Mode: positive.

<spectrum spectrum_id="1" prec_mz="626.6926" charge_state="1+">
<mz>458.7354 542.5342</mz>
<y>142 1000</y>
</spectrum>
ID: Likely inorganic or metal-containing ion. This scan alone may not settle the call. Confidence 0.78. Observed at 11.4 min. CE 35.

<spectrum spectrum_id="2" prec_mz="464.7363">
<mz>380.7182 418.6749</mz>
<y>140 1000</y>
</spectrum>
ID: Likely inorganic or metal-containing ion. This scan alone may not settle the call. Confidence 0.78. Observed at 11.4 min. CE 35.

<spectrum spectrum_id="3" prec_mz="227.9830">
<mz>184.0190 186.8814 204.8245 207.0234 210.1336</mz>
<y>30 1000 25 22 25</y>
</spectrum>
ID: Likely inorganic or metal-containing ion. Confidence 0.65. Observed at 10.5 min. CE 35.

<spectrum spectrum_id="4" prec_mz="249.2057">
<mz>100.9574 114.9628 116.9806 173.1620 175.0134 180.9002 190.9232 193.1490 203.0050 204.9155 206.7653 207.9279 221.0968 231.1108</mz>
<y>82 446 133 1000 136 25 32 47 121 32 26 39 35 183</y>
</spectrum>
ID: Likely inorganic or metal-containing ion. This scan alone may not settle the call. Confidence 0.78. Observed at 8.0 min. CE 35.

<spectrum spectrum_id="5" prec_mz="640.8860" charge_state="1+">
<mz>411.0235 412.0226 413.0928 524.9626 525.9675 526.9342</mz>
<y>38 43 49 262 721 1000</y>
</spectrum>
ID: Likely inorganic or metal-containing ion. Confidence 0.65. Observed at 9.9 min. CE 35.

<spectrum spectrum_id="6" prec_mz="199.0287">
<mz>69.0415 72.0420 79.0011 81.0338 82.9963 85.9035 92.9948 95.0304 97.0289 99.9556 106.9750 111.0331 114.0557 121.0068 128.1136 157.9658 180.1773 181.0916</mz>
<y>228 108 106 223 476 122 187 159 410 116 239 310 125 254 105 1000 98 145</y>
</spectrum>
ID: No annotation. Observed at 8.6 min. CE 35.

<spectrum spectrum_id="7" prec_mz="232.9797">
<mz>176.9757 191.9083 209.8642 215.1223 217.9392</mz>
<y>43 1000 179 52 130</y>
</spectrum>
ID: Likely inorganic or metal-containing ion. This scan alone may not settle the call. Confidence 0.78. Observed at 9.2 min. CE 35.

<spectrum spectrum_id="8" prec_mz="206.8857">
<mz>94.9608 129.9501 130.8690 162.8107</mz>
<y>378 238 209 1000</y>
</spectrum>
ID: Likely inorganic or metal-containing ion. Confidence 0.65. Observed at 11.5 min. CE 35.

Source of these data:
Listed for the study as a whole: Petroselinum crispum, blank sample
Acquired on: LTQ-FT (Thermo Fisher Scientific)
Sample: cultivar: Paramount; tissue: shoot; organism: Petroselinum crispum
Study: LC-MS analysis of parsley
Accession: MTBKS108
